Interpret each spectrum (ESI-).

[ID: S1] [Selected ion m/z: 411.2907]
(365.2853, 100) <C26H37O- (loss of CH2O2)>
(366.2899, 13)
(367.2985, 8)
END
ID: The ion is C27H39O3-. This scan alone may not settle the call. Confidence 0.97. tR 10.6 min.

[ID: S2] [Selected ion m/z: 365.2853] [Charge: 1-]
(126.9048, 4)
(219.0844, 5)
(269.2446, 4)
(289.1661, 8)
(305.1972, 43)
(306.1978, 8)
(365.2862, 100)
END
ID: Ion formula probably C26H37O-. Another ion of the same compound would help confirm this. tR 10.7 min.

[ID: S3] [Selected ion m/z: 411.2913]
(365.2863, 100) <C26H37O- (loss of CH2O2)>
(366.2936, 21) <C26H38O-•>
END
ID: The ion is C27H39O3-. This scan alone may not settle the call. Confidence 0.97. tR 10.7 min.

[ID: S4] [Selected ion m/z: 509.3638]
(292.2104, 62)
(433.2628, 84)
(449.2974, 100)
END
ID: Ion formula probably C33H49O4-. This scan alone may not settle the call. Some main peaks are unassigned, so the spectrum may be mixed. tR 10.8 min.

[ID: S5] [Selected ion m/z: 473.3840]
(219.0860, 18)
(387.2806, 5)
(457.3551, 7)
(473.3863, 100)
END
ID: The ion is C27H53O6-. This scan alone may not settle the call. tR 10.8 min.

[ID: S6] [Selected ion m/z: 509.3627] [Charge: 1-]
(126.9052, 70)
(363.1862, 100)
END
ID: Ion formula probably C27H54ClO6-. Another ion of the same compound would help confirm this. Some main peaks are unassigned, so the spectrum may be mixed. tR 10.8 min.

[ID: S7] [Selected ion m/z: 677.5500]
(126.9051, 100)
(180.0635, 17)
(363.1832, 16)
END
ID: Ion formula probably C39H78ClO6-. Another ion of the same compound would help confirm this. Some main peaks are unassigned, so the spectrum may be mixed. tR 10.8 min.

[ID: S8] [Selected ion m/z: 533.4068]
(473.3854, 100) <C27H53O6- (loss of C2H4O2)>
(474.3879, 33)
(475.3894, 8)
END
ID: Ion formula probably C29H57O8-. Another ion of the same compound would help confirm this. Confidence 0.70. tR 10.8 min.

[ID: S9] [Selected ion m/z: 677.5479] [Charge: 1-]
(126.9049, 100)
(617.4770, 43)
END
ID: Likely inorganic or metal-containing ion. This scan alone may not settle the call. Confidence 0.78. tR 10.8 min.

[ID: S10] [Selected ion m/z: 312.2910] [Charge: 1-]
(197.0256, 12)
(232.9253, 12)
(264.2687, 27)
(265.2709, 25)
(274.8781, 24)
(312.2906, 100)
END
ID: The ion is C19H38NO2-. tR 10.9 min.

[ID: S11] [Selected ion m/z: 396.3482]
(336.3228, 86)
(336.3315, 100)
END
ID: Ion formula probably C24H46NO3-. tR 10.9 min.

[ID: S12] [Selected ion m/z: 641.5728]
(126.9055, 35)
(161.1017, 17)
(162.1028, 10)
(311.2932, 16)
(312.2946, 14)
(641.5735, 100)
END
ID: Ion formula probably C39H77O6-. This scan alone may not settle the call. tR 10.9 min.

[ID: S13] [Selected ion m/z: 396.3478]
(336.3274, 100) <C22H42NO- (loss of C2H4O2)>
(357.4643, 40)
END
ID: Ion formula probably C24H46NO3-. This scan alone may not settle the call. Confidence 0.81. tR 10.9 min.

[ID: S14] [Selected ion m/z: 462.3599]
(112.0405, 51) <C5H6NO2->
(166.0517, 53) <C8H8NO3->
(184.0593, 64)
(462.3597, 100) <precursor>
END
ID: Ion formula probably C28H48NO4-. Confidence 0.57. tR 10.9 min.

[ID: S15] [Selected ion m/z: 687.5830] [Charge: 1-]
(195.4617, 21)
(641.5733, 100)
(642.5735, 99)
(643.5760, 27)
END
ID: Likely inorganic or metal-containing ion. Confidence 0.80. tR 11.0 min.

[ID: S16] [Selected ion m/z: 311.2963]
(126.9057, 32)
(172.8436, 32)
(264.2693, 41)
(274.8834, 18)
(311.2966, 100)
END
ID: Ion formula probably C20H39O2-. This scan alone may not settle the call. Some main peaks are unassigned, so the spectrum may be mixed. tR 11.1 min.

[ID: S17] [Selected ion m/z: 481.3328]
(185.0615, 100) <C12H9O2->
(186.0624, 17)
(187.0426, 6)
(421.2806, 10)
(481.3369, 17) <precursor>
END
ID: C31H45O4-; most likely C31H46O4 as [M-H]-. No structure assigned. Class: Prenol lipids. Confidence 0.73. tR 11.3 min.
Candidates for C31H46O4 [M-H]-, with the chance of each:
- CC1=C(C=CC(C)(CCCC(C)CCCC(C)CCCC(C)C)OO)C(=O)c2ccccc2C1=O, p=15%
- none of these, p=85%

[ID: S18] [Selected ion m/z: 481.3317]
(185.0608, 100) <C12H9O2->
(186.0600, 14)
(481.3332, 9) <precursor>
END
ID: C31H45O4-; most likely C31H46O4 as [M-H]-. No structure assigned. Confidence 0.79. tR 11.3 min.

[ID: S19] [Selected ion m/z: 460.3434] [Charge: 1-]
(126.9037, 7)
(138.0567, 100) <C7H8NO2->
(164.0359, 28) <C8H6NO3->
(333.1318, 9)
(363.1801, 7)
(460.3420, 63) <precursor>
END
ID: C28H46NO4-; most likely C28H47NO4 as [M-H]-. No structure assigned. Confidence 0.72. tR 11.3 min.
Candidates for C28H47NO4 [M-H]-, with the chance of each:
- CC(=CCOC(=O)CCC1=C(C)C(O)=NC1=O)CCCC(C)CCCC(C)CCCC(C)C, p=28%
- none of these, p=72%

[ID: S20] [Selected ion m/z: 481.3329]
(185.0613, 100) <C12H9O2->
(186.0629, 8)
END
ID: C31H45O4-; most likely C31H46O4 as [M-H]-. No structure assigned. Confidence 0.79. tR 11.3 min.

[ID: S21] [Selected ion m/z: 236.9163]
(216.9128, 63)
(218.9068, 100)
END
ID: Likely inorganic or metal-containing ion. This scan alone may not settle the call. Confidence 0.78. tR 11.6 min.

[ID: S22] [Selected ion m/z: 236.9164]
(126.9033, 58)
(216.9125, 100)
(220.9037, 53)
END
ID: Likely inorganic or metal-containing ion. This scan alone may not settle the call. Confidence 0.78. tR 11.6 min.

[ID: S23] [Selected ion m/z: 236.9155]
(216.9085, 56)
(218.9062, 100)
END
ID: Likely inorganic or metal-containing ion. This scan alone may not settle the call. Confidence 0.78. tR 11.7 min.

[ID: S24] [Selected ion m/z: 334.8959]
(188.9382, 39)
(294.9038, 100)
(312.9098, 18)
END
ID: Likely inorganic or metal-containing ion. Confidence 0.80. tR 11.9 min.

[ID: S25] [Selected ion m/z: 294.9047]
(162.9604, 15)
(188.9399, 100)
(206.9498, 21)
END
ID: Likely inorganic or metal-containing ion. Confidence 0.80. tR 11.9 min.

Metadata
Species: Asparagopsis taxiformis
Mass spectrometer: Bruker timsTOF
Sampling year: 2022
Material: gametophyte thalli
Time: Fall
Run details: sample source: sample; fractiontype: B'
Title: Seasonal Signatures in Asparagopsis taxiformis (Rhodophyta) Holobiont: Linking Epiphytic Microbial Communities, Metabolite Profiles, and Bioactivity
